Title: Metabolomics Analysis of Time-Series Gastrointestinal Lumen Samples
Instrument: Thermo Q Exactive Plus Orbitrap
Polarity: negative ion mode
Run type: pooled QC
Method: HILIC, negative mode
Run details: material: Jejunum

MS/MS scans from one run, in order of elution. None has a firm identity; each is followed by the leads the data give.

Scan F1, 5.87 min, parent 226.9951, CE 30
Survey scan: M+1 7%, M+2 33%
57.0329 16 C3H5O- (C3H3ClO6 lost)
71.0122 24 C3H3O2- (C3H5ClO5 lost)
83.0121 14 C4H3O2- (C2H5ClO5 lost)
85.0276 15 C4H5O2- (C2H3ClO5 lost)
99.0070 88 C4H3O3- (C2H5ClO4 lost)
111.0070 51 C5H3O3- (CH5ClO4 lost)
112.9863 100 C4HO4- (C2H7ClO3 lost)
129.0175 28 C5H5O4- (CH3ClO3 lost)
142.9968 16 C5H3O5- (CH5ClO2 lost)
173.0079 25 C6H5O6- (H3ClO lost)
Which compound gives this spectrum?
Ion C6H8ClO7-, likely [M-H]- of C6H9ClO7; structure open.
Candidates, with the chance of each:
- O=C1OC(C(O)CO)C2(O)OC12O as [M+Cl]-, p=0.08
- 5-[(1S)-1,2-dihydroxyethyl]-4-hydroperoxyoxolane-2,3-dione, O=C1OC(C(O)CO)C(OO)C1=O as [M+Cl]-, p=0.07
- 5-[(1S)-1,2-dihydroxyethyl]-3,3-dihydroxyoxolane-2,4-dione, O=C1OC(C(O)CO)C(=O)C1(O)O as [M+Cl]-, p=0.06
- O=C(O)C(O)C(O)C(Cl)C(O)C(=O)O as [M-H]- (in silico), p=0.04
- something else, p=0.75

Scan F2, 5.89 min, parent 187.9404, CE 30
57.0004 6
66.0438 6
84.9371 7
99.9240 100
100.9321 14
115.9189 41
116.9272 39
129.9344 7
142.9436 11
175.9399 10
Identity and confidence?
Likely inorganic or metal-containing ion.

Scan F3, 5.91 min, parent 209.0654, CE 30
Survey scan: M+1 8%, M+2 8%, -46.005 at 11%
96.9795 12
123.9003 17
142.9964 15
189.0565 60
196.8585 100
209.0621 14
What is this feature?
Composition C7H13O7-; not identified further. This scan alone may not settle the call. Much of the strong signal is not assigned to this ion.

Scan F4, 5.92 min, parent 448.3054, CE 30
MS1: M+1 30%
74.0231 42 C2H4NO2-
198.2396 4
448.3050 100 C26H42NO5- precursor
Which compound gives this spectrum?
Composition C26H42NO5-; not identified further. Likely class: Steroids and steroid derivatives. This scan alone may not settle the call.

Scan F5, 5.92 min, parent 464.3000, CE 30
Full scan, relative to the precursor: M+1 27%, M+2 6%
74.0231 35 C2H4NO2-
100.0760 1
192.2367 1
235.8499 1
267.2310 2 C17H31O2- (C9H11NO4 lost)
402.3018 1
464.2997 100 C26H42NO6- precursor
What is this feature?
Ion C26H42NO6-, likely [M-H]- of C26H43NO6; structure open. Likely class: Steroids and steroid derivatives.
Candidates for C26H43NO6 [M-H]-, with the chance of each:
- CC(CCC(=O)NCC(=O)O)C1CCC2C3CC(O)C4C(O)CCCC4(C)C3CC(O)C12C, p=0.05
- CC(CCC(=O)NCC(=O)O)C1CCC2C3CC(O)C4CC(O)CCC4(C)C3CC(O)C12C, p=0.05
- glycohyocholic acid, CC(CCC(=O)NCC(=O)O)C1CCC2C3C(O)C(O)C4CC(O)CCC4(C)C3CCC12C, p=0.04
- CC(CCC(=O)NCC(=O)O)C1CCC2C3C(O)CC4CC(O)CCC4(C)C3CC(C)C12O, p=0.04
- something else, p=0.82

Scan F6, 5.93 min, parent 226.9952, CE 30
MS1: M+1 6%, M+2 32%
57.0331 19 C3H5O- (C3H3ClO6 lost)
71.0123 21 C3H3O2- (C3H5ClO5 lost)
83.0124 10 C4H3O2- (C2H5ClO5 lost)
99.0072 100 C4H3O3- (C2H5ClO4 lost)
111.0072 61 C5H3O3- (CH5ClO4 lost)
112.9865 93 C4HO4- (C2H7ClO3 lost)
121.0645 16
129.0176 38 C5H5O4- (CH3ClO3 lost)
165.0553 9
173.0082 31 C6H5O6- (H3ClO lost)
Best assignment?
Ion C6H8ClO7-, likely [M-H]- of C6H9ClO7; structure open.
Candidates, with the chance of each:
- O=C1OC(C(O)CO)C2(O)OC12O as [M+Cl]-, p=0.08
- 5-[(1S)-1,2-dihydroxyethyl]-4-hydroperoxyoxolane-2,3-dione, O=C1OC(C(O)CO)C(OO)C1=O as [M+Cl]-, p=0.07
- 5-[(1S)-1,2-dihydroxyethyl]-3,3-dihydroxyoxolane-2,4-dione, O=C1OC(C(O)CO)C(=O)C1(O)O as [M+Cl]-, p=0.06
- O=C(O)C(O)C(O)C(Cl)C(O)C(=O)O as [M-H]- (in silico), p=0.04
- something else, p=0.75

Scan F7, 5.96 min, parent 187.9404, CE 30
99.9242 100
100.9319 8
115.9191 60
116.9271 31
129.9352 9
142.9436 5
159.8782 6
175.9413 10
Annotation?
Likely inorganic or metal-containing ion.

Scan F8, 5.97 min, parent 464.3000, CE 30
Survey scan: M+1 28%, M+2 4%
74.0231 41 C2H4NO2-
116.0715 1
464.3000 100 C26H42NO6- precursor
Identity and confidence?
[M-H]- of C26H43NO6; probably glycocholic acid, CC(CCC(=O)NCC(=O)O)C1CCC2C3C(O)CC4CC(O)CCC4(C)C3CC(O)C12C or a near isomer. Likely class: Steroids and steroid derivatives.
Candidates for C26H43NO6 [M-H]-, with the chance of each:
- glycohyocholic acid, CC(CCC(=O)NCC(=O)O)C1CCC2C3C(O)C(O)C4CC(O)CCC4(C)C3CCC12C, p=0.10
- glycocholic acid, CC(CCC(=O)NCC(=O)O)C1CCC2C3C(O)CC4CC(O)CCC4(C)C3CC(O)C12C, p=0.07
- CC(CCC(=O)NCC(=O)O)C1CCC2C3(O)CCC4CC(O)CCC4(C)C3CC(O)C12C, p=0.05
- CC(CCC(=O)NCC(=O)O)C1CCC2C3CC(O)C4CC(O)CCC4(C)C3CC(O)C12C, p=0.03
- something else, p=0.75

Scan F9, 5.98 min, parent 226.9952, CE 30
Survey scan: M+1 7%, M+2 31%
57.0330 19 C3H5O- (C3H3ClO6 lost)
71.0121 18 C3H3O2- (C3H5ClO5 lost)
85.0281 15 C4H5O2- (C2H3ClO5 lost)
99.0071 91 C4H3O3- (C2H5ClO4 lost)
111.0069 50 C5H3O3- (CH5ClO4 lost)
112.9863 100 C4HO4- (C2H7ClO3 lost)
129.0181 33 C5H5O4- (CH3ClO3 lost)
142.9970 16 C5H3O5- (CH5ClO2 lost)
173.0079 27 C6H5O6- (H3ClO lost)
202.1152 8
What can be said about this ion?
Ion C6H8ClO7-, likely [M-H]- of C6H9ClO7; structure open.
Candidates, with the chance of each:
- O=C1OC(C(O)CO)C2(O)OC12O as [M+Cl]-, p=0.08
- 5-[(1S)-1,2-dihydroxyethyl]-4-hydroperoxyoxolane-2,3-dione, O=C1OC(C(O)CO)C(OO)C1=O as [M+Cl]-, p=0.07
- 5-[(1S)-1,2-dihydroxyethyl]-3,3-dihydroxyoxolane-2,4-dione, O=C1OC(C(O)CO)C(=O)C1(O)O as [M+Cl]-, p=0.06
- O=C(O)C(O)C(O)C(Cl)C(O)C(=O)O as [M-H]- (in silico), p=0.04
- something else, p=0.75

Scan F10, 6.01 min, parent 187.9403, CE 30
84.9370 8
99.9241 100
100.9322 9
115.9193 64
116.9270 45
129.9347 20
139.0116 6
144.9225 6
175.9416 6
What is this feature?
Likely inorganic or metal-containing ion.

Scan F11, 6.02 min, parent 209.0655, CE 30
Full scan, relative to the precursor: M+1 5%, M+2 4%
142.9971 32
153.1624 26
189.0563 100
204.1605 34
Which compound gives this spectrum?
Composition C7H13O7-; not identified further. This scan alone may not settle the call. Much of the strong signal is not assigned to this ion.

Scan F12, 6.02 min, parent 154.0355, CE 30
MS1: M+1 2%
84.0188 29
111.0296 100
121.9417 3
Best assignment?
Tentative composition C4H4N5O2-.
Candidates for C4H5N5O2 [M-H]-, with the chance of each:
- 2,4-diamino-5-nitroso-1H-pyrimidin-6-one, Nc1nc(N)c(N=O)c(=O)[nH]1, p=0.41
- something else, p=0.59

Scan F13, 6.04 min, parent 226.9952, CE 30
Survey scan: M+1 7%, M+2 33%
57.0330 20 C3H5O- (C3H3ClO6 lost)
71.0121 18 C3H3O2- (C3H5ClO5 lost)
85.0277 22 C4H5O2- (C2H3ClO5 lost)
99.0073 79 C4H3O3- (C2H5ClO4 lost)
111.0068 49 C5H3O3- (CH5ClO4 lost)
112.9864 100 C4HO4- (C2H7ClO3 lost)
129.0174 27 C5H5O4- (CH3ClO3 lost)
142.9958 7 C5H3O5- (CH5ClO2 lost)
173.0077 22 C6H5O6- (H3ClO lost)
226.9947 10 C6H8ClO7- precursor
What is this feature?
Ion C6H8ClO7-, likely [M-H]- of C6H9ClO7; structure open.
Candidates, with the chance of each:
- O=C1OC(C(O)CO)C2(O)OC12O as [M+Cl]-, p=0.08
- 5-[(1S)-1,2-dihydroxyethyl]-4-hydroperoxyoxolane-2,3-dione, O=C1OC(C(O)CO)C(OO)C1=O as [M+Cl]-, p=0.07
- 5-[(1S)-1,2-dihydroxyethyl]-3,3-dihydroxyoxolane-2,4-dione, O=C1OC(C(O)CO)C(=O)C1(O)O as [M+Cl]-, p=0.06
- O=C(O)C(O)C(O)C(Cl)C(O)C(=O)O as [M-H]- (in silico), p=0.04
- something else, p=0.75

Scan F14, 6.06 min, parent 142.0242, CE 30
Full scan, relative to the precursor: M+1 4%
65.0958 40
71.0233 62 C2H3N2O- (C2HNO2 lost)
97.0027 100 C3HN2O2- (CH3NO lost)
99.0186 62 C3H3N2O2- (HNCO lost)
100.9120 44
138.9173 53
What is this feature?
Tentative composition C4H4N3O3-. This scan alone may not settle the call.

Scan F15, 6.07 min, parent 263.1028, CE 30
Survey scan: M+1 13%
74.0230 7 C2H4NO2- glycinate
127.0497 13 C5H7N2O2- (C8H8O2 lost)
145.0601 100 C5H9N2O3- (C8H6O lost)
263.1024 9 C13H15N2O4- precursor
Identity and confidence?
Likely Phenylacetylglutamine, NC(=O)CCC(NC(=O)Cc1ccccc1)C(=O)O (C13H16N2O4, [M-H]-). Likely class: Carboxylic acids and derivatives.
Candidates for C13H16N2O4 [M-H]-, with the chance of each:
- Phenylacetylglutamine, NC(=O)CCC(NC(=O)Cc1ccccc1)C(=O)O, p=0.81
- something else, p=0.19

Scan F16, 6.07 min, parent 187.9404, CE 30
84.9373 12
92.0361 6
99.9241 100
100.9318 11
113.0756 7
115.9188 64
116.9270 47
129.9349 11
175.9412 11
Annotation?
Likely inorganic or metal-containing ion.

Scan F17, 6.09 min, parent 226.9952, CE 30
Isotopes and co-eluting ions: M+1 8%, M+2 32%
57.0329 21 C3H5O- (C3H3ClO6 lost)
71.0120 19 C3H3O2- (C3H5ClO5 lost)
83.0120 7 C4H3O2- (C2H5ClO5 lost)
85.0279 21 C4H5O2- (C2H3ClO5 lost)
99.0072 100 C4H3O3- (C2H5ClO4 lost)
111.0071 50 C5H3O3- (CH5ClO4 lost)
112.9863 78 C4HO4- (C2H7ClO3 lost)
129.0177 32 C5H5O4- (CH3ClO3 lost)
142.9971 10 C5H3O5- (CH5ClO2 lost)
173.0079 30 C6H5O6- (H3ClO lost)
Which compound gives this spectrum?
Ion C6H8ClO7-, likely [M-H]- of C6H9ClO7; structure open.
Candidates, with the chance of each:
- O=C1OC(C(O)CO)C2(O)OC12O as [M+Cl]-, p=0.08
- 5-[(1S)-1,2-dihydroxyethyl]-4-hydroperoxyoxolane-2,3-dione, O=C1OC(C(O)CO)C(OO)C1=O as [M+Cl]-, p=0.07
- 5-[(1S)-1,2-dihydroxyethyl]-3,3-dihydroxyoxolane-2,4-dione, O=C1OC(C(O)CO)C(=O)C1(O)O as [M+Cl]-, p=0.06
- O=C(O)C(O)C(O)C(Cl)C(O)C(=O)O as [M-H]- (in silico), p=0.04
- something else, p=0.75

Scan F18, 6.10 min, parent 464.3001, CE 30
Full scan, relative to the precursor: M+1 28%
74.0231 43 C2H4NO2-
116.0335 1
464.3001 100 C26H42NO6- precursor
Which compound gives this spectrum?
[M-H]- of C26H43NO6; probably glycocholic acid, CC(CCC(=O)NCC(=O)O)C1CCC2C3C(O)CC4CC(O)CCC4(C)C3CC(O)C12C or a near isomer. Likely class: Steroids and steroid derivatives.
Candidates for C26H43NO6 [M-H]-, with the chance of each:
- glycohyocholic acid, CC(CCC(=O)NCC(=O)O)C1CCC2C3C(O)C(O)C4CC(O)CCC4(C)C3CCC12C, p=0.10
- CC(CCC(=O)NCC(=O)O)C1CCC2C3CC(O)C4CC(O)CCC4(C)C3CC(O)C12C, p=0.09
- glycocholic acid, CC(CCC(=O)NCC(=O)O)C1CCC2C3C(O)CC4CC(O)CCC4(C)C3CC(O)C12C, p=0.07
- CC(CCC(=O)NCC(=O)O)C1CCC2C3(O)CCC4CC(O)CCC4(C)C3CC(O)C12C, p=0.05
- something else, p=0.69

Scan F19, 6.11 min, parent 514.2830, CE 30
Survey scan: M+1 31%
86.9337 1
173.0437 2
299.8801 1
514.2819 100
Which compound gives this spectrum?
Tentative composition C26H44NO7S-. This scan alone may not settle the call.

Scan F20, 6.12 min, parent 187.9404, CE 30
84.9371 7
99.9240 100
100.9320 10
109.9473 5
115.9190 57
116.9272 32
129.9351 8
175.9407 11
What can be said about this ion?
Likely inorganic or metal-containing ion.

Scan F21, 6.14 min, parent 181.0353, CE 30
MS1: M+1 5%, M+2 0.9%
59.0121 1
83.0234 4 C3H3N2O- (C3H2N2O2 lost)
92.9183 4
122.0221 2
138.0292 33 C5H4N3O2- (HNCO lost)
181.0352 100 C6H5N4O3- precursor
Identity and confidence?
Tentatively 1-methyluric acid, Cn1c(=O)[nH]c2[nH]c(=O)[nH]c2c1=O (C6H6N4O3, [M-H]-). Likely class: Imidazopyrimidines.
Candidates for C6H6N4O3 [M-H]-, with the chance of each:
- 1-methyluric acid, Cn1c(=O)[nH]c2[nH]c(=O)[nH]c2c1=O, p=0.58
- 9-Methyluric acid, Cn1c(=O)[nH]c2c(=O)[nH]c(=O)[nH]c21, p=0.03
- something else, p=0.39

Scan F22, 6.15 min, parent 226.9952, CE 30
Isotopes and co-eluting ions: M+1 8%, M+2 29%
57.0331 11 C3H5O- (C3H3ClO6 lost)
71.0121 20 C3H3O2- (C3H5ClO5 lost)
83.0124 9 C4H3O2- (C2H5ClO5 lost)
85.0278 8 C4H5O2- (C2H3ClO5 lost)
99.0072 100 C4H3O3- (C2H5ClO4 lost)
111.0071 44 C5H3O3- (CH5ClO4 lost)
112.9863 88 C4HO4- (C2H7ClO3 lost)
129.0175 30 C5H5O4- (CH3ClO3 lost)
142.9971 10 C5H3O5- (CH5ClO2 lost)
173.0075 25 C6H5O6- (H3ClO lost)
Best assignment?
Ion C6H8ClO7-, likely [M-H]- of C6H9ClO7; structure open.
Candidates, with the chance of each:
- O=C1OC(C(O)CO)C2(O)OC12O as [M+Cl]-, p=0.08
- 5-[(1S)-1,2-dihydroxyethyl]-4-hydroperoxyoxolane-2,3-dione, O=C1OC(C(O)CO)C(OO)C1=O as [M+Cl]-, p=0.07
- 5-[(1S)-1,2-dihydroxyethyl]-3,3-dihydroxyoxolane-2,4-dione, O=C1OC(C(O)CO)C(=O)C1(O)O as [M+Cl]-, p=0.06
- O=C(O)C(O)C(O)C(Cl)C(O)C(=O)O as [M-H]- (in silico), p=0.04
- something else, p=0.75

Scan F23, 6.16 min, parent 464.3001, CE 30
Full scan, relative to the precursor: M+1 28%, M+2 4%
74.0231 47 C2H4NO2-
116.0334 5 C4H6NO3-
400.2843 2 C25H38NO3- (CH2O2 + H2O lost)
464.2996 100 C26H42NO6- precursor
Identity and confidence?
[M-H]- of C26H43NO6; probably glycocholic acid, CC(CCC(=O)NCC(=O)O)C1CCC2C3C(O)CC4CC(O)CCC4(C)C3CC(O)C12C or a near isomer. Likely class: Steroids and steroid derivatives.
Candidates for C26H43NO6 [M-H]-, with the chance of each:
- glycohyocholic acid, CC(CCC(=O)NCC(=O)O)C1CCC2C3C(O)C(O)C4CC(O)CCC4(C)C3CCC12C, p=0.10
- CC(CCC(=O)NCC(=O)O)C1CCC2C3CC(O)C4CC(O)CCC4(C)C3CC(O)C12C, p=0.09
- glycocholic acid, CC(CCC(=O)NCC(=O)O)C1CCC2C3C(O)CC4CC(O)CCC4(C)C3CC(O)C12C, p=0.07
- CC(CCC(=O)NCC(=O)O)C1CCC2C3(O)CCC4CC(O)CCC4(C)C3CC(O)C12C, p=0.05
- something else, p=0.69

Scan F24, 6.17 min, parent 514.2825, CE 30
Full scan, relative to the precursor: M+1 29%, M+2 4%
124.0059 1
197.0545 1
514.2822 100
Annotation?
Tentative composition C26H44NO7S-. This scan alone may not settle the call.

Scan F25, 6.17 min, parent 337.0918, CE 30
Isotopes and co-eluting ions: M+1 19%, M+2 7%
119.0485 25 C8H7O-
163.0385 100 C9H7O3- coumarate
173.0444 10 C7H9O5- (C9H8O3 lost)
191.0545 18 C7H11O6- quinate
Identity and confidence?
Likely O=C(C=Cc1ccc(O)cc1)OC1CC(O)(C(=O)O)CC(O)C1O (C16H18O8, [M-H]-). Likely class: Organooxygen compounds.
Candidates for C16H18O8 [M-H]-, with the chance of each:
- O=C(C=Cc1ccc(O)cc1)OC1CC(O)(C(=O)O)CC(O)C1O, p=0.87
- something else, p=0.13

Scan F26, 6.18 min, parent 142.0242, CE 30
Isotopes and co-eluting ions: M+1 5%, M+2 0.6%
97.0027 86 C3HN2O2- (CH3NO lost)
99.0184 100 C3H3N2O2- (HNCO lost)
114.0296 81 C3H4N3O2- (CO lost)
127.8958 82
What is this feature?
Tentative composition C4H4N3O3-.
Candidates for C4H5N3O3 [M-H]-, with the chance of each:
- 5,6-Dihydroxycytosine, Nc1[nH]c(=O)[nH]c(=O)c1O, p=0.25
- something else, p=0.75

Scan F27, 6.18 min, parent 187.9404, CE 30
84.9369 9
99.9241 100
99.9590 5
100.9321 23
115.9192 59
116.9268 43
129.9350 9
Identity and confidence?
Likely inorganic or metal-containing ion.

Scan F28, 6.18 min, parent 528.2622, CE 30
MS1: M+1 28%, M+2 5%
74.0231 26 C2H4NO2-
96.9586 17 HO4S-
448.3052 100 C26H42NO5- (SO3 lost)
528.2581 86 C26H42NO8S- precursor
Best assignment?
[M-H]- of C26H43NO8S; a weak lead is CC(CCC(=O)NCC(=O)O)C1CCC2C3C(O)CC4CC(OS(=O)(=O)O)CCC4(C)C3CCC12C or something close to it. Likely class: Steroids and steroid derivatives.
Candidates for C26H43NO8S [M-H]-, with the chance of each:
- CC(CCC(=O)NCC(=O)O)C1CCC2C3C(O)CC4CC(OS(=O)(=O)O)CCC4(C)C3CCC12C, p=0.28
- glycochenodeoxycholic acid 7-sulfate, CC(CCC(=O)NCC(=O)O)C1CCC2C3C(OS(=O)(=O)O)CC4CC(O)CCC4(C)C3CCC12C, p=0.12
- glycodeoxycholic acid 3-sulfate, CC(CCC(=O)NCC(=O)O)C1CCC2C3CCC4CC(OS(=O)(=O)O)CCC4(C)C3CC(O)C12C, p=0.05
- something else, p=0.55

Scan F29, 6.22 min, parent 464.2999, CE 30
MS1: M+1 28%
74.0231 39 C2H4NO2-
402.2989 3 C25H40NO3- (CH2O3 lost)
464.2996 100 C26H42NO6- precursor
Which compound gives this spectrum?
[M-H]- of C26H43NO6; probably glycocholic acid, CC(CCC(=O)NCC(=O)O)C1CCC2C3C(O)CC4CC(O)CCC4(C)C3CC(O)C12C or a near isomer. Likely class: Steroids and steroid derivatives.
Candidates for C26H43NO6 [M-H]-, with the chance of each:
- glycohyocholic acid, CC(CCC(=O)NCC(=O)O)C1CCC2C3C(O)C(O)C4CC(O)CCC4(C)C3CCC12C, p=0.16
- glycocholic acid, CC(CCC(=O)NCC(=O)O)C1CCC2C3C(O)CC4CC(O)CCC4(C)C3CC(O)C12C, p=0.15
- CC(CCC(=O)NCC(=O)O)C1CCC2C3(O)CCC4CC(O)CCC4(C)C3CC(O)C12C, p=0.03
- something else, p=0.66

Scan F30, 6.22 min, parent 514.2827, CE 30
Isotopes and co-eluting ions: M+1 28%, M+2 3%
124.0059 1 C2H6NO3S-
214.7776 1
441.2237 1 C23H37O6S- (C3H7NO lost)
514.2822 100 C26H44NO7S- precursor
Which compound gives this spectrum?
Tentative composition C26H44NO7S-. Likely class: Steroids and steroid derivatives.
Candidates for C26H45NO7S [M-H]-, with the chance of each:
- CC(CCC(=O)NCCS(=O)(=O)O)C1CCC2C3(O)CCC4CC(O)CCC4(C)C3CC(O)C12C, p=0.24
- taurohyocholic acid, CC(CCC(=O)NCCS(=O)(=O)O)C1CCC2C3C(O)C(O)C4CC(O)CCC4(C)C3CCC12C, p=0.06
- CC(CCC(=O)NCCS(=O)(=O)O)C1CCC2C3CC(O)C4CC(O)CCC4(C)C3CC(O)C12C, p=0.03
- something else, p=0.67

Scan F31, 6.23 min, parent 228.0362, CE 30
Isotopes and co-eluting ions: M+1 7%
82.0283 7 C4H4NO- (C2H2N4O4 lost)
97.0028 53 C3HN2O2- (C3H5N3O3 lost)
99.0182 8 C3H3N2O2- (C3H3N3O3 lost)
102.0262 5
114.0294 26 C3H4N3O2- (C3H2N2O3 lost)
140.0082 51 C4H2N3O3- (C2H4N2O2 lost)
142.0243 100 C4H4N3O3- (C2H2N2O2 lost)
183.1130 7
184.1158 86
185.0303 40 C5H5N4O4- (HNCO lost)
What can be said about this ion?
Tentative composition C6H6N5O5-.

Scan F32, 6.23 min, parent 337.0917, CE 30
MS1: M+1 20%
119.0484 19 C8H7O-
163.0381 100 C9H7O3- coumarate
173.0436 12 C7H9O5- (C9H8O3 lost)
191.0545 12 C7H11O6- quinate
Which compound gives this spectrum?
Likely O=C(C=Cc1ccc(O)cc1)OC1CC(O)(C(=O)O)CC(O)C1O (C16H18O8, [M-H]-). Likely class: Organooxygen compounds.
Candidates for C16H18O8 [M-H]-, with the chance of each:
- O=C(C=Cc1ccc(O)cc1)OC1CC(O)(C(=O)O)CC(O)C1O, p=0.87
- something else, p=0.13

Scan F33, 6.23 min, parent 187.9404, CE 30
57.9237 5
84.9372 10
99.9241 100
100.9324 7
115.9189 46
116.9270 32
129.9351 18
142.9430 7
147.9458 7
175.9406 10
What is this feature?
Likely inorganic or metal-containing ion.

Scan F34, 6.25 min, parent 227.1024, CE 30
82.0283 5 C4H4NO- (C6H11NO3 lost)
84.0437 3
112.0385 5 C5H6NO2- (C5H9NO2 lost)
116.0696 3
127.0859 14 C6H11N2O- (C4H4O3 lost)
183.1124 100 C9H15N2O2- (CO2 lost)
200.9224 5
227.1028 100 C10H15N2O4- precursor
Identity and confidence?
[M-H]- of C10H16N2O4; probably Pyroglutamylvaline, CC(C)C(NC(=O)C1CCC(=O)N1)C(=O)O or a near isomer. Likely class: Carboxylic acids and derivatives.
Candidates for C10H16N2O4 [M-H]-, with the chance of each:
- Pyroglutamylvaline, CC(C)C(NC(=O)C1CCC(=O)N1)C(=O)O, p=0.85
- 2-[(5-oxopyrrolidine-2-carbonyl)amino]pentanoic acid, CCCC(NC(=O)C1CCC(=O)N1)C(=O)O, p=0.04
- something else, p=0.11
